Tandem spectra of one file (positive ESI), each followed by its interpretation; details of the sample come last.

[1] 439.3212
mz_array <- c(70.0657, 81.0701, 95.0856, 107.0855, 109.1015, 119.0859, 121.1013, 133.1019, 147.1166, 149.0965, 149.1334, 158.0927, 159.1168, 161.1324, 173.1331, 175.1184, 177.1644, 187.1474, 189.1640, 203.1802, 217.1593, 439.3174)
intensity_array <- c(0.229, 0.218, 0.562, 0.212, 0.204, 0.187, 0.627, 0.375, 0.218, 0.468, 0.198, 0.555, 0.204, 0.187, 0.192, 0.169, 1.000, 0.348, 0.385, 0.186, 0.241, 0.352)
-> Small ions: 173.1331 C13H17+, 161.1324 C12H17+, 159.1168 C12H15+, 149.1334 C11H17+, 149.0965 C10H13O+, 147.1166 C11H15+, 133.1019 C10H13+, 121.1013 C9H13+, 119.0859 C9H11+, 109.1015 C8H13+, 107.0855 C8H11+, 95.0856 C7H11+, 81.0701 C6H9+, 70.0657 C4H8N+. It comes off at 6.2 min.

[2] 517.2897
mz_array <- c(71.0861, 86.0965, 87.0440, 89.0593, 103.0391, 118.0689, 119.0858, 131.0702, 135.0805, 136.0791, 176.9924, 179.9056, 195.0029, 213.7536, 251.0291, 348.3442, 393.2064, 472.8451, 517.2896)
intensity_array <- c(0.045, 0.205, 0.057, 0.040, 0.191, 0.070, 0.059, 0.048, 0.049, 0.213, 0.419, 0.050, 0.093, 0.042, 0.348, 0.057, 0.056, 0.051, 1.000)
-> Small ions: 119.0858 C9H11+, 103.0391 C4H7O3+, 89.0593 C4H9O2+, 87.0440 C4H7O2+, 86.0965 C5H12N+, 71.0861 C5H11+. It comes off at 6.9 min.

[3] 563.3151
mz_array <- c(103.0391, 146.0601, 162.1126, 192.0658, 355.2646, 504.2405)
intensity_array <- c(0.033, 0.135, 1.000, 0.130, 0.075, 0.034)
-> Tentative formulas, best first: C30H47N2O6S+, score 0.17. It comes off at 5.9 min.

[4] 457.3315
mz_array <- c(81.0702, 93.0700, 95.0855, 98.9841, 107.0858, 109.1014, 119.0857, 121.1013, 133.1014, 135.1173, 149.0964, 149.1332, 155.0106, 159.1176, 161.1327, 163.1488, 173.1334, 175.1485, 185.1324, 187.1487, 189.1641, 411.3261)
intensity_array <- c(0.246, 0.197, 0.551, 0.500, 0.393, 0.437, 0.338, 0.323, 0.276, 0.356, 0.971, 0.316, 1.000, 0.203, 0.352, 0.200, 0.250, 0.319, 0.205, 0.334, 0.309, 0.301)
assignment <- c("C6H9+", "C7H9+", "C7H11+", NA, "C8H11+", "C8H13+", "C9H11+", "C9H13+", "C10H13+", "C10H15+", "C10H13O+", "C11H17+", NA, "C12H15+", "C12H17+", "C12H19+", "C13H17+", "C13H19+", "C14H17+", "C14H19+", "C14H21+", "C28H43O2+ (CH2O2 lost)")
-> Ion formula probably C29H45O4+. Confidence 0.78. It comes off at 6.2 min.

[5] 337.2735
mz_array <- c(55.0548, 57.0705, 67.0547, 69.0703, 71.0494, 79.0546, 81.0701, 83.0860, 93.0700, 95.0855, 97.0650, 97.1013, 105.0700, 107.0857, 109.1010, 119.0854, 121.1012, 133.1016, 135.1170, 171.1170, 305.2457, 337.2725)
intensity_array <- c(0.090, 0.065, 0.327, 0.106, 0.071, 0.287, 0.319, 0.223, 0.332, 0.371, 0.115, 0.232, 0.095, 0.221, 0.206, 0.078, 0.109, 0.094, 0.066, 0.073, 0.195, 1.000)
assignment <- c("C4H7+", "C4H9+", "C5H7+", "C5H9+", "C4H7O+", "C6H7+", "C6H9+", "C6H11+", "C7H9+", "C7H11+", "C6H9O+", "C7H13+", "C8H9+", "C8H11+", "C8H13+", "C9H11+", "C9H13+", "C10H13+", "C10H15+", "C13H15+", NA, "C21H37O3+ (precursor)")
-> Probably MG 18:2, C21H38O4, as [M+H-H2O]+. Confidence 0.87. It comes off at 6.4 min.

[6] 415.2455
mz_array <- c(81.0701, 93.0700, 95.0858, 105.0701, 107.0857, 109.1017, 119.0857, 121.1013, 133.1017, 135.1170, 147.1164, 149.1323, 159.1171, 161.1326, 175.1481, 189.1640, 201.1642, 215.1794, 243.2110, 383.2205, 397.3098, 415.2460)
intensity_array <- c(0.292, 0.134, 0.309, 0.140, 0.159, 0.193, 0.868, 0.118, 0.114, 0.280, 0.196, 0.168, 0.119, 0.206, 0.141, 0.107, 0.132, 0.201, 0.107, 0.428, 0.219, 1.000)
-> Tentative formulas, best first: C23H34F3O3+, score 0.20; C23H36NaO5+, score 0.11. Precursor loses CH4O to 383.2205. Small ions: 161.1326 C12H17+, 159.1171 C12H15+, 149.1323 C11H17+, 147.1164 C11H15+, 135.1170 C10H15+, 133.1017 C10H13+, 121.1013 C9H13+, 119.0857 C9H11+, 109.1017 C8H13+, 107.0857 C8H11+, 105.0701 C8H9+, 95.0858 C7H11+, 93.0700 C7H9+, 81.0701 C6H9+. It comes off at 5.7 min.

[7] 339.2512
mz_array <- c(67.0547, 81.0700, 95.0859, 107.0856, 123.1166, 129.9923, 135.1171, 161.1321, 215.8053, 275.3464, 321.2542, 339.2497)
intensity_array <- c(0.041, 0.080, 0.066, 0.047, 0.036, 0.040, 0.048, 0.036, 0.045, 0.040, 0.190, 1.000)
assignment <- c("C5H7+", "C6H9+", "C7H11+", "C8H11+", "C9H15+", NA, "C10H15+", "C12H17+", NA, NA, NA, "C18H36NaO4+ (precursor)")
-> Ion formula probably C18H36NaO4+. A better scan would help confirm this. Confidence 0.69. It comes off at 5.8 min.

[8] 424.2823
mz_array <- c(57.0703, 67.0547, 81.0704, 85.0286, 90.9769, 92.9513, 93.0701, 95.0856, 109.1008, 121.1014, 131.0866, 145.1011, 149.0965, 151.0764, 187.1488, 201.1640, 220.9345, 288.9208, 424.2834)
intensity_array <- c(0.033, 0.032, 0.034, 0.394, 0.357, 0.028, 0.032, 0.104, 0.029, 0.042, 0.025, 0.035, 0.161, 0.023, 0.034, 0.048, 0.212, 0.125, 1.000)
assignment <- c("C4H9+", "C5H7+", "C6H9+", "C4H5O2+", NA, NA, "C7H9+", "C7H11+", "C8H13+", "C9H13+", "C10H11+", "C11H13+", "C10H13O+", "C9H11O2+", "C14H19+", "C15H21+", NA, NA, "C25H39NNaO3+ (precursor)")
-> A weak lead: FA 22:6 amide of serinol, C25H39NO3, [M+Na]+. Another ion of the same compound would help confirm this. Confidence 0.66. It comes off at 6.6 min.

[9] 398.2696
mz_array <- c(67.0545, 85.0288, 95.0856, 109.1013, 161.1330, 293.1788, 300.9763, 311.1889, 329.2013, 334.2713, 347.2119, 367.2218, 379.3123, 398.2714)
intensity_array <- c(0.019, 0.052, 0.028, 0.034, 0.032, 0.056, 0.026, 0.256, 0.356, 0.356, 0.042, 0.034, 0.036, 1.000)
assignment <- c("C5H7+", "C4H5O2+", "C7H11+", "C8H13+", "C12H17+", NA, NA, NA, NA, "C19H37NNaO2+ (CH4OS lost)", NA, NA, NA, "C20H41NNaO3S+ (precursor)")
-> Ion C20H41NNaO3S+, likely [M+Na]+ of C20H41NO3S; structure open. Another ion of the same compound would help confirm this. Confidence 0.80. It comes off at 6.2 min.

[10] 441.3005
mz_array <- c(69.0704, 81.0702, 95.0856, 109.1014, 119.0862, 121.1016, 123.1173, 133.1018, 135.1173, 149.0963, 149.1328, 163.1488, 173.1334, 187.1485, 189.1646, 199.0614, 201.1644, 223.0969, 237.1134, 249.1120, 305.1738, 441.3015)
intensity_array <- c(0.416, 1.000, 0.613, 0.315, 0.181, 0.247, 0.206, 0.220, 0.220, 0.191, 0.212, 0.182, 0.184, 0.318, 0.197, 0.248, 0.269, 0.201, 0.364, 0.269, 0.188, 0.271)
assignment <- c("C5H9+", "C6H9+", "C7H11+", "C8H13+", "C9H11+", "C9H13+", "C9H15+", "C10H13+", "C10H15+", "C10H13O+", "C11H17+", "C12H19+", "C13H17+", "C14H19+", "C14H21+", NA, "C15H21+", "C12H15O4+", "C13H17O4+", "C14H17O4+", "C18H25O4+", "C28H41O4+ (precursor)")
-> Ion C28H41O4+, likely [M+H]+ of C28H40O4; structure open. Confidence 0.84. It comes off at 6.5 min.
Candidates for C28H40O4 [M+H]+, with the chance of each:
- CC(C)=CCCC(C)=CCC1(CC=C(C)C)C(=O)C(CC=C(C)C)=C(O)C(C(=O)O)=C1C: 0.05
- CC(=O)C1=C(O)C2(CC=C(C)C)CC(CC=C(C)C)C(C)(C)C(CC=C(C)C)(C1=O)C2=O: 0.04
- CC(C)=CCC(=O)C1=C(O)C2(C)CC(CC=C(C)C)C(C)(C)C(CC=C(C)C)(C1=O)C2=O: 0.04
- CC(=O)c1c(O)cc(OCC=C(C)CCC=C(C)C)c(CC=C(C)CCC=C(C)C)c1O: 0.03
- none of these: 0.84

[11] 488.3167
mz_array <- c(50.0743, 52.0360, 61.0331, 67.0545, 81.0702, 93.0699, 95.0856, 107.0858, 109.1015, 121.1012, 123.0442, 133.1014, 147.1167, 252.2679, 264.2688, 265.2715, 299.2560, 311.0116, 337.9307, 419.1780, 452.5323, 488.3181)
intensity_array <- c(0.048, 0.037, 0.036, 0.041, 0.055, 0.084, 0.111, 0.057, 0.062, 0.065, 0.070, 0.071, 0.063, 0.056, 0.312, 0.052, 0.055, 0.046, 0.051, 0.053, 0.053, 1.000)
assignment <- c(NA, NA, NA, "C5H7+", "C6H9+", "C7H9+", "C7H11+", "C8H11+", "C8H13+", "C9H13+", "C7H7O2+", "C10H13+", "C11H15+", "C17H34N+", "C18H34N+", NA, NA, NA, NA, NA, NA, "C27H47NNaO3S+ (precursor)")
-> [M+Na]+ of C27H47NO3S; a weak lead is CSCCNC(=O)CCC(C)C1CCC2C3CCC4CC(O)CCC4(C)C3CC(O)C12C or something close to it. Class: Steroids and steroid derivatives. Another ion of the same compound would help confirm this. Confidence 0.52. It comes off at 5.9 min.

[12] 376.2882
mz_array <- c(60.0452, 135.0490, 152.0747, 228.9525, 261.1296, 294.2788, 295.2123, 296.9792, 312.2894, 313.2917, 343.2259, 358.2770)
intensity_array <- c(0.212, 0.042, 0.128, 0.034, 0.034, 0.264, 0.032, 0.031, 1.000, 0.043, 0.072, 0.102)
assignment <- c("C2H6NO+", NA, "C5H14NO2S+", NA, NA, "C19H36NO+ (CH6O2S lost)", NA, NA, "C19H38NO2+ (CH4OS lost)", NA, NA, "C20H40NO2S+ (H2O lost)")
-> Ion C20H42NO3S+, likely [M+H]+ of C20H41NO3S; structure open. Confidence 0.85. It comes off at 6.2 min.

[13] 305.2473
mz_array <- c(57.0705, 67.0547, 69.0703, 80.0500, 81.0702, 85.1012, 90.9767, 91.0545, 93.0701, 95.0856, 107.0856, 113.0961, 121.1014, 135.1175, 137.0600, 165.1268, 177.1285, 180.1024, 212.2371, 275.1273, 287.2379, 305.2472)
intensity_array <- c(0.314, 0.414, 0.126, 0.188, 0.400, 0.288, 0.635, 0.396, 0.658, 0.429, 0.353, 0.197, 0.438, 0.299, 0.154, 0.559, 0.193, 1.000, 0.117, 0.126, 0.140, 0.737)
assignment <- c("C4H9+", "C5H7+", "C5H9+", NA, "C6H9+", "C6H13+", NA, "C7H7+", "C7H9+", "C7H11+", "C8H11+", "C7H13O+", "C9H13+", "C10H15+", "C8H9O2+", "C11H17O+", "C12H17O+", NA, NA, NA, "C20H31O+ (H2O lost)", "C20H33O2+ (precursor)")
-> Ion formula C20H33O2+; adduct and structure open. Confidence 1.00. It comes off at 6.4 min.

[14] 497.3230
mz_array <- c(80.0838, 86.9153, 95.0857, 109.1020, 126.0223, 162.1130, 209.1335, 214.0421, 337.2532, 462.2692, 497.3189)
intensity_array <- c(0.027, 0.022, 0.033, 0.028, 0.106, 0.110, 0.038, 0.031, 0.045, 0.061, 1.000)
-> Small ions: 162.1130 C7H16NO3+, 109.1020 C8H13+, 95.0857 C7H11+. It comes off at 6.6 min.

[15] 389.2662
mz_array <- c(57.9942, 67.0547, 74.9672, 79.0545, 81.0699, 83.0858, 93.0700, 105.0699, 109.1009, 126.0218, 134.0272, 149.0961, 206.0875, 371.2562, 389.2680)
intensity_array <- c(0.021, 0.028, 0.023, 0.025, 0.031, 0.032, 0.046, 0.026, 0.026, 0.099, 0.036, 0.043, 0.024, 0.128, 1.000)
assignment <- c(NA, "C5H7+", NA, "C6H7+", "C6H9+", "C6H11+", "C7H9+", "C8H9+", "C8H13+", NA, NA, "C10H13O+", NA, "C22H36NaO3+ (H2O lost)", "C22H38NaO4+ (precursor)")
-> Ion formula probably C22H38NaO4+. Confidence 0.55. It comes off at 5.9 min.

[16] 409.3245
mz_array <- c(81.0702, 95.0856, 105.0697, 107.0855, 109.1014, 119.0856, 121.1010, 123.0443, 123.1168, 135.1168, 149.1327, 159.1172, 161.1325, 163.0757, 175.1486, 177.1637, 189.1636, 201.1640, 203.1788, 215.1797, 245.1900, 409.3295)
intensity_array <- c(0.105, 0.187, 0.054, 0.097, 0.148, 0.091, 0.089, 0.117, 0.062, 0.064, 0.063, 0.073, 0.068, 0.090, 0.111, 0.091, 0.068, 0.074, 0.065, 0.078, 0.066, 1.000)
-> Small ions: 161.1325 C12H17+, 159.1172 C12H15+, 149.1327 C11H17+, 135.1168 C10H15+, 123.1168 C9H15+, 123.0443 C7H7O2+, 121.1010 C9H13+, 119.0856 C9H11+, 109.1014 C8H13+, 107.0855 C8H11+, 105.0697 C8H9+, 95.0856 C7H11+, 81.0702 C6H9+. It comes off at 6.6 min.

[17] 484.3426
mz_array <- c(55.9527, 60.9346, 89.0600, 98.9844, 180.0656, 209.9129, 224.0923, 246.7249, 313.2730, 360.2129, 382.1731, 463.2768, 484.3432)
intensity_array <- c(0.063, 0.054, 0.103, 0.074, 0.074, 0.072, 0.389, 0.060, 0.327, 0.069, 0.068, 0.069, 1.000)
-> Tentative formulas, best first: C30H46NO4+, score 0.54. Top candidate: [M+H]+ of C30H45NO4. Under C30H46NO4+: fragments: 313.2730 C19H37O3+, 224.0923 C11H14NO4+, 180.0656 C9H10NO3+. It comes off at 6.6 min.

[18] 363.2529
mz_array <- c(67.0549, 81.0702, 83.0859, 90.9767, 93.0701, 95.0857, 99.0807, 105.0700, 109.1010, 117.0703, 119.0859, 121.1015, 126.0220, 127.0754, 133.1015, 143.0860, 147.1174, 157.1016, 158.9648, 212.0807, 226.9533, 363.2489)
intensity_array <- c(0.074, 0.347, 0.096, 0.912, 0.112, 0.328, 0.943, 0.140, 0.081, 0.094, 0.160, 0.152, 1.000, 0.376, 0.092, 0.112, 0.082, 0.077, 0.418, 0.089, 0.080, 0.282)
assignment <- c("C5H7+", "C6H9+", "C6H11+", NA, "C7H9+", "C7H11+", "C6H11O+", "C8H9+", "C8H13+", "C9H9+", "C9H11+", "C9H13+", NA, "C7H11O2+", "C10H13+", "C11H11+", "C11H15+", "C12H13+", NA, NA, NA, NA)
-> Ion formula probably C22H35O4+. Confidence 0.82. It comes off at 6.5 min.

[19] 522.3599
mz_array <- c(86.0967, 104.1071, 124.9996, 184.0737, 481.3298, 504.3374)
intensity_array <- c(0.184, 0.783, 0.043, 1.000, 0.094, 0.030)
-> Tentative formulas, best first: C33H48NO4+, score 0.15. Small ions: 104.1071 C5H14NO+, 86.0967 C5H12N+. It comes off at 6.4 min.

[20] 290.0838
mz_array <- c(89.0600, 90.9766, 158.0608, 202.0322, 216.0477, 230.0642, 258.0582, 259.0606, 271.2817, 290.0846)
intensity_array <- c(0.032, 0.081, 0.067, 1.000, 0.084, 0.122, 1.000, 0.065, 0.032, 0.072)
assignment <- c(NA, NA, "C10H8NO+", "C11H8NOS+ (C4H8O2 lost)", "C12H10NOS+ (C3H6O2 lost)", "C13H12NOS+ (C2H4O2 lost)", "C14H12NO2S+ (CH4O lost)", NA, NA, "C15H16NO3S+ (precursor)")
-> Ion C15H16NO3S+, likely [M+H]+ of C15H15NO3S; structure open. Confidence 0.81. It comes off at 5.6 min.

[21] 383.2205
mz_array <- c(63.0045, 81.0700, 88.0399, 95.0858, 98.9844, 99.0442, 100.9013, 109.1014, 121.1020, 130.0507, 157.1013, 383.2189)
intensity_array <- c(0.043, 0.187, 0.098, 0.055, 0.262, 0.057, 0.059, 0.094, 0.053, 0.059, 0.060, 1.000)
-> Small ions: 157.1013 C12H13+, 130.0507 C5H8NO3+, 121.1020 C9H13+, 109.1014 C8H13+, 99.0442 C5H7O2+, 95.0858 C7H11+, 88.0399 C3H6NO2+, 81.0700 C6H9+. It comes off at 6.2 min.

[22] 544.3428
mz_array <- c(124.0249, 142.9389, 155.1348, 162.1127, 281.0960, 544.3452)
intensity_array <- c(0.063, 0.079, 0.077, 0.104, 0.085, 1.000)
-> Ion formula probably C35H46NO4+. A better scan would help confirm this. It comes off at 5.6 min.
